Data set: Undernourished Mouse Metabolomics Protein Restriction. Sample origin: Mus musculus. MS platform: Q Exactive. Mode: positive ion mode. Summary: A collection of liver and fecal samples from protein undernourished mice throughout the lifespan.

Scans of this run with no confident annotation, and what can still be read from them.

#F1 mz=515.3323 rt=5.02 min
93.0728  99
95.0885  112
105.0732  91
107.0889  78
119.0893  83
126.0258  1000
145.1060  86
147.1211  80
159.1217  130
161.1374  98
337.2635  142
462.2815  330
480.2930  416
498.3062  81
Neutral losses: H2O + NH3 to 480.2930. Ranked ion formulas (unconfirmed): C30H47N2O3S+, score 0.48. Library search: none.

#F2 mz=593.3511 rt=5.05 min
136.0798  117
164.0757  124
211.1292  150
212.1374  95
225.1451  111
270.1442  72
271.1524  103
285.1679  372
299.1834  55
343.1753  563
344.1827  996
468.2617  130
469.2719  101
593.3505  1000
Tentative composition C28H53N2O9S+. This ion alone may not settle the call.
Assigned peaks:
- 593.3505 C28H53N2O9S+ precursor
- 468.2617 C21H42NO8S+ (loss of C7H11NO)
- 225.1451 C8H21N2O5+
- 211.1292 C7H19N2O5+
- 164.0757 C6H14NO2S+
- 136.0798 C5H14NOS+

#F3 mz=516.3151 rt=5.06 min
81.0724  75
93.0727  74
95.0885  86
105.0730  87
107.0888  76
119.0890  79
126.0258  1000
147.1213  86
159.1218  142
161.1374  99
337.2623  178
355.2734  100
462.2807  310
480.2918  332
Neutral losses: 2 H2O to 480.2918, 3 H2O to 462.2807. No confident formula. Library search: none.

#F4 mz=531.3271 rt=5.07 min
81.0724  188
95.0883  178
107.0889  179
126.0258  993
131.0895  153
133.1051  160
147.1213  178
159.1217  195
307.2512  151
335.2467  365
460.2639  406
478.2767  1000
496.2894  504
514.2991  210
Neutral losses: NH3 to 514.2991, H2O + NH3 to 496.2894. Ranked ion formulas (unconfirmed): C30H47N2O4S+, score 0.42. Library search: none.

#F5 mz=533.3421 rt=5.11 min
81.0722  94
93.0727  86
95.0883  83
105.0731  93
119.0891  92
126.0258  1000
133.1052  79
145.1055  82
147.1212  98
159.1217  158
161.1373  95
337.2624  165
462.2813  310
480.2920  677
Ranked ion formulas (unconfirmed): C30H49N2O4S+, score 0.08. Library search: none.

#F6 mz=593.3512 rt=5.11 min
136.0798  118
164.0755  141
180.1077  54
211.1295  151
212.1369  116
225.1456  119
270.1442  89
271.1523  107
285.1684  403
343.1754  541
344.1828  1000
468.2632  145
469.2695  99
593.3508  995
Tentative composition C28H53N2O9S+. This ion alone may not settle the call.
Assigned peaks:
- 593.3508 C28H53N2O9S+ precursor
- 468.2632 C21H42NO8S+ (loss of C7H11NO)
- 343.1754 C17H27O7+
- 225.1456 C8H21N2O5+
- 211.1295 C7H19N2O5+
- 164.0755 C6H14NO2S+
- 136.0798 C5H14NOS+

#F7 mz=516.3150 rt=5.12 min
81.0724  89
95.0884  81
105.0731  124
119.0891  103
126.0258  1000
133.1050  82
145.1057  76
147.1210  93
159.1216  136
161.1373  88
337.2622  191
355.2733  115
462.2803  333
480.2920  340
Neutral losses: 2 H2O to 480.2920, 3 H2O to 462.2803. No confident formula. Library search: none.

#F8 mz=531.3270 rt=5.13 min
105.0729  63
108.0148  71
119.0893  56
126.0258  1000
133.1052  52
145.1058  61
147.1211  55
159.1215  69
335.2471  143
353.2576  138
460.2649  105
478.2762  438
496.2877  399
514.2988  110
Neutral losses: NH3 to 514.2988, H2O + NH3 to 496.2877. Ranked ion formulas (unconfirmed): C30H47N2O4S+, score 0.46. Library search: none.

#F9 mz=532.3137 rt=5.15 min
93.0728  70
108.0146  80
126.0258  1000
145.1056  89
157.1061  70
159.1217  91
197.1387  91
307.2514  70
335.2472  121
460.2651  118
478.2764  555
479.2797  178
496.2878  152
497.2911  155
Ion C26H47N2O7S+, likely [M+NH4]+ of C26H43NO7S; structure open. What was isolated is the M+1 isotope of that ion.

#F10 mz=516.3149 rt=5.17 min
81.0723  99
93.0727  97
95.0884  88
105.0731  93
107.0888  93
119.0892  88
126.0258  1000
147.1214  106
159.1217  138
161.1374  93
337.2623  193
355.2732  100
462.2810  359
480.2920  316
Neutral losses: 2 H2O to 480.2920, 3 H2O to 462.2810. No confident formula. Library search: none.

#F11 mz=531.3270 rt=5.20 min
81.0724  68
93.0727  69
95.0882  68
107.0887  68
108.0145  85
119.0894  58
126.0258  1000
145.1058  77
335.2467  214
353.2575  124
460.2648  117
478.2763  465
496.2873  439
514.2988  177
Neutral losses: NH3 to 514.2988, H2O + NH3 to 496.2873. No confident formula. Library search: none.

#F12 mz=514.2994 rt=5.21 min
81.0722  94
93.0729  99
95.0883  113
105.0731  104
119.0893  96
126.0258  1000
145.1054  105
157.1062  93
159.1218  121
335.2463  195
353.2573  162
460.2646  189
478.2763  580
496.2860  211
Neutral losses: H2O to 496.2860, 2 H2O to 478.2763, 3 H2O to 460.2646. No confident formula. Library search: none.

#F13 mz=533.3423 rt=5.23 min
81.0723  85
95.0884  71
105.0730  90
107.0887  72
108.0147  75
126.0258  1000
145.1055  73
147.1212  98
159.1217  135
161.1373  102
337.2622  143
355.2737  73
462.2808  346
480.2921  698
Ranked ion formulas (unconfirmed): C30H49N2O4S+, score 0.09. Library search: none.

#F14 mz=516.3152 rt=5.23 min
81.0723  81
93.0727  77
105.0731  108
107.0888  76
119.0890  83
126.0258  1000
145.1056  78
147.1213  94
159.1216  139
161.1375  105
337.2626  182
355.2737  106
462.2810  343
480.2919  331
Neutral losses: 2 H2O to 480.2919, 3 H2O to 462.2810. No confident formula. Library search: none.

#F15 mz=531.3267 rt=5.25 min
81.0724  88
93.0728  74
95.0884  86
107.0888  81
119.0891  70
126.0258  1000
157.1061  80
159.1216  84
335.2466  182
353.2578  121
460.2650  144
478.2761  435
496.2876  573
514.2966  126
Neutral losses: H2O + NH3 to 496.2876. Ranked ion formulas (unconfirmed): C30H47N2O4S+, score 0.42. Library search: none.

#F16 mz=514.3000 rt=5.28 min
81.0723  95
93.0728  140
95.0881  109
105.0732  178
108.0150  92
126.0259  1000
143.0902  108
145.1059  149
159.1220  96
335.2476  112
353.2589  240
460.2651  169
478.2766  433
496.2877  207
Neutral losses: H2O to 496.2877, 2 H2O to 478.2766, 3 H2O to 460.2651. No confident formula. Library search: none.

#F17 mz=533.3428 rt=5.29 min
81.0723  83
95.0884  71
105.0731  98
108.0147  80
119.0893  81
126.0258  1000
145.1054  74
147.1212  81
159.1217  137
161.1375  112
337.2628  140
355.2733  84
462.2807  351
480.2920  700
Ranked ion formulas (unconfirmed): C30H49N2O4S+, score 0.08. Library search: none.

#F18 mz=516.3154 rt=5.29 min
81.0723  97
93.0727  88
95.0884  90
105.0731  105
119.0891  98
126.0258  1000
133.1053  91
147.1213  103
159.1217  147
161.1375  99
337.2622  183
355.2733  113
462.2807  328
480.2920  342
Neutral losses: 2 H2O to 480.2920, 3 H2O to 462.2807. No confident formula. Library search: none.

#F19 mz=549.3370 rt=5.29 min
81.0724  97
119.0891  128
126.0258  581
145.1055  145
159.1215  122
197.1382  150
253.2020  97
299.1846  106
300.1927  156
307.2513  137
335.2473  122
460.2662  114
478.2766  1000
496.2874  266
Ranked ion formulas (unconfirmed): C30H49N2O5S+, score 0.08. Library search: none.

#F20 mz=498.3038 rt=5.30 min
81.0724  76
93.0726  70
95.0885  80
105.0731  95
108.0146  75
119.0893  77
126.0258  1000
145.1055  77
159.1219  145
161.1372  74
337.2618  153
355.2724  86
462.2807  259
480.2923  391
Neutral losses: H2O to 480.2923, 2 H2O to 462.2807. No confident formula. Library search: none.

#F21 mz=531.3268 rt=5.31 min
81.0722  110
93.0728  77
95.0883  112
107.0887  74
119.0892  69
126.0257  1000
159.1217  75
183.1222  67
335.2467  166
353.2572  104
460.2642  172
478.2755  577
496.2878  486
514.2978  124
Neutral losses: NH3 to 514.2978, H2O + NH3 to 496.2878. No confident formula. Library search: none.

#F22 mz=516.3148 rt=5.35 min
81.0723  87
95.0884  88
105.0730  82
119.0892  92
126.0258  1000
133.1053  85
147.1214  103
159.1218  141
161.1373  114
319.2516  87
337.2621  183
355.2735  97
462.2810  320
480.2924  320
Neutral losses: 2 H2O to 480.2924, 3 H2O to 462.2810. No confident formula. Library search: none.

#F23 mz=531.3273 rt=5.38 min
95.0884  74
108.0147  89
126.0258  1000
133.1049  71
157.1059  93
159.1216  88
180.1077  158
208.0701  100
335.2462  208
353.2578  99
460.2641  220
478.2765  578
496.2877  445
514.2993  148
Neutral losses: NH3 to 514.2993, H2O + NH3 to 496.2877. No confident formula. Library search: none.

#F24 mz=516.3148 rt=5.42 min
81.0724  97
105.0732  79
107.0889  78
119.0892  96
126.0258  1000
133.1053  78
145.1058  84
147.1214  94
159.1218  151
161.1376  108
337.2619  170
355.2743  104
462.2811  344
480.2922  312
Neutral losses: 2 H2O to 480.2922, 3 H2O to 462.2811. No confident formula. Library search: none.

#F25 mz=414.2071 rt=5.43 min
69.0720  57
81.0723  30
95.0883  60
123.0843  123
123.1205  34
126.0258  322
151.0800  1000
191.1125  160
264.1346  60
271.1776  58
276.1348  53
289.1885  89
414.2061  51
Tentative composition C18H33NNaO8+. This ion alone may not settle the call.

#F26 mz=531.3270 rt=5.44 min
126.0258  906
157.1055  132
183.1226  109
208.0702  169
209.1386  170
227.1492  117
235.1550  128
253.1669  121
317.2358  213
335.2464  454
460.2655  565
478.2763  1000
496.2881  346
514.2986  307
Neutral losses: NH3 to 514.2986, H2O + NH3 to 496.2881. No confident formula. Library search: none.

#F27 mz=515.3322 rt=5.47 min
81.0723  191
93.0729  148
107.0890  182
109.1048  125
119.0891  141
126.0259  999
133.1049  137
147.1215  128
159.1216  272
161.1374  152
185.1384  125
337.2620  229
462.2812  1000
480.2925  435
Neutral losses: H2O + NH3 to 480.2925. Ranked ion formulas (unconfirmed): C30H47N2O3S+, score 0.15. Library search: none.

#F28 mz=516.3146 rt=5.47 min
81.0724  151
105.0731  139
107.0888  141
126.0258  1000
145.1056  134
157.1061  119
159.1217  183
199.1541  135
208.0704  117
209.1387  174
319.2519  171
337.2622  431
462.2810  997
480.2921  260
Neutral losses: 2 H2O to 480.2921, 3 H2O to 462.2810. No confident formula. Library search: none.

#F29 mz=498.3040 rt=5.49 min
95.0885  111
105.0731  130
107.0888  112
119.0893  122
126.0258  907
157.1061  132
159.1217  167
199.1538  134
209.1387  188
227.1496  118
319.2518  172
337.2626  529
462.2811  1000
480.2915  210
Neutral losses: H2O to 480.2915, 2 H2O to 462.2811. No confident formula. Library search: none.
